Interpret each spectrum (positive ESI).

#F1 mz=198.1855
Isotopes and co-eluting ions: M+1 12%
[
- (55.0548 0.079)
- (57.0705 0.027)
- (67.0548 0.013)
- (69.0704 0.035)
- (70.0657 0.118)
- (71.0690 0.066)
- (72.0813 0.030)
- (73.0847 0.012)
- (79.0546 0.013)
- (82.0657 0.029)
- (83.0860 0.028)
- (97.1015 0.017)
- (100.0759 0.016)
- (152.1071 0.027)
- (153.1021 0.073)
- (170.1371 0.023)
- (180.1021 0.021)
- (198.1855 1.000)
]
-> Tentatively Azacyclotridecan-2-one, O=C1CCCCCCCCCCCN1 (C12H23NO, [M+H]+). Eluted at 0.5 min. CE 57.
Peaks: 55.0548 C4H7+; 57.0705 C4H9+; 67.0548 C5H7+; 69.0704 C5H9+; 70.0657 C4H8N+; 72.0813 C4H10N+; 79.0546 C6H7+; 82.0657 C5H8N+; 83.0860 C6H11+; 97.1015 C7H13+; 100.0759 C5H10NO+ (C7H14 lost); 198.1855 C12H24NO+ precursor
Candidates, with the chance of each: Azacyclotridecan-2-one, O=C1CCCCCCCCCCCN1 as [M+H]+, p=60%; 5-aminododecanoic acid, CCCCCCCC(N)CCCC(=O)O as [M+H-H2O]+, p=3%; not listed, p=37%

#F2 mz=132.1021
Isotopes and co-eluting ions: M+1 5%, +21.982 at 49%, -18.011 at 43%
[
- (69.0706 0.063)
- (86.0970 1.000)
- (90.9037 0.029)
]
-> Ion C6H14NO2+, likely [M+H]+ of C6H13NO2; structure open. Likely class: Carboxylic acids and derivatives. Eluted at 0.5 min. CE 57.
Peaks: 69.0706 C5H9+ (CH5NO2 lost); 86.0970 C5H12N+ (CH2O2 lost)
Candidates for C6H13NO2 [M+H]+, with the chance of each: Norleucine, CCCCC(N)C(=O)O, p=30%; Leucine, CC(C)CC(N)C(=O)O, p=9%; not listed, p=61%

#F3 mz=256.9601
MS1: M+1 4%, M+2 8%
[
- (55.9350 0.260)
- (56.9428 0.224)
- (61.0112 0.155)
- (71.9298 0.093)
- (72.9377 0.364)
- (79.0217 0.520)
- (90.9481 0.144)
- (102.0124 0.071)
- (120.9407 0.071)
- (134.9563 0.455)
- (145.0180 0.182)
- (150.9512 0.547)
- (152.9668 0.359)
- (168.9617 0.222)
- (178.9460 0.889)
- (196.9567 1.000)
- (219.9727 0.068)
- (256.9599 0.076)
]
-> Likely inorganic or metal-containing ion. Eluted at 0.6 min. CE 57.

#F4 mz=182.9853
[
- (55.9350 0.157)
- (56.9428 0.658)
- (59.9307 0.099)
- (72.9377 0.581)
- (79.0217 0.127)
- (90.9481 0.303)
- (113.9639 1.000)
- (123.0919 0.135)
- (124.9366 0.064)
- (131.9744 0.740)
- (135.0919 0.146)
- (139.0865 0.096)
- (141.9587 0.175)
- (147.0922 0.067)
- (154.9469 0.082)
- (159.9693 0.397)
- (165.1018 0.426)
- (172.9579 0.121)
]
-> Likely inorganic or metal-containing ion. Eluted at 0.6 min. CE 57.

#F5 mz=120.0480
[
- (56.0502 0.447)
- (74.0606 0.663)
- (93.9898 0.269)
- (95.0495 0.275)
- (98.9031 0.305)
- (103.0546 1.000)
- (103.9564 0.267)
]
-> Best ion formula, uncertain: C4H10NOS+. Another ion of the same compound would help confirm this. Eluted at 0.6 min. CE 57.

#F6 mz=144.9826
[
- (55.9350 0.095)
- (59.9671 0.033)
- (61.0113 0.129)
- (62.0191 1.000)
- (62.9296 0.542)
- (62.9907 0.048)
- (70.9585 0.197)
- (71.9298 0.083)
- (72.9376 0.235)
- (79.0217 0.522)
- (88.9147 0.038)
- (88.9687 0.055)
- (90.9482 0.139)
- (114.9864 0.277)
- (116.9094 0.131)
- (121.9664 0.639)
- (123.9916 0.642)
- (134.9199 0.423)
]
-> Likely inorganic or metal-containing ion. A better scan would help confirm this. The spectrum may be mixed. Eluted at 0.6 min. CE 57.

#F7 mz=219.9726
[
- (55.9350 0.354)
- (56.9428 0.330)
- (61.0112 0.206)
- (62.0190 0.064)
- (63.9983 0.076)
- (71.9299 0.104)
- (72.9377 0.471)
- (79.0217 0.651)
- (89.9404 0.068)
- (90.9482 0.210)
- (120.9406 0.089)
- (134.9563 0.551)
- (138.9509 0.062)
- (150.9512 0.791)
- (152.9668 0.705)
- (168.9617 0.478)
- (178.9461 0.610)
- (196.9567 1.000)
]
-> Likely inorganic or metal-containing ion. Eluted at 0.6 min. CE 57.

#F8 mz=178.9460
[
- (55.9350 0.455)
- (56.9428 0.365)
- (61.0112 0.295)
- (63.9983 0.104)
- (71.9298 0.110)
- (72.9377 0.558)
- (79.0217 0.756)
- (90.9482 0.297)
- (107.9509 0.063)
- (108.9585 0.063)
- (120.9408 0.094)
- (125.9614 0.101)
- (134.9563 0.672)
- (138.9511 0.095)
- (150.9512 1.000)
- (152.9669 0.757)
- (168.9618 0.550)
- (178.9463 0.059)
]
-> Likely inorganic or metal-containing ion. Eluted at 0.6 min. CE 57.

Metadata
Mass spectrometer: Thermo Q Exactive HF hybrid Orbitrap
Treatment: Lobelinehydrochloride
Run type: medium control
Medium: Brain Heart Infusion
Dose: 20 µM
Material: bacterial growth medium
Title: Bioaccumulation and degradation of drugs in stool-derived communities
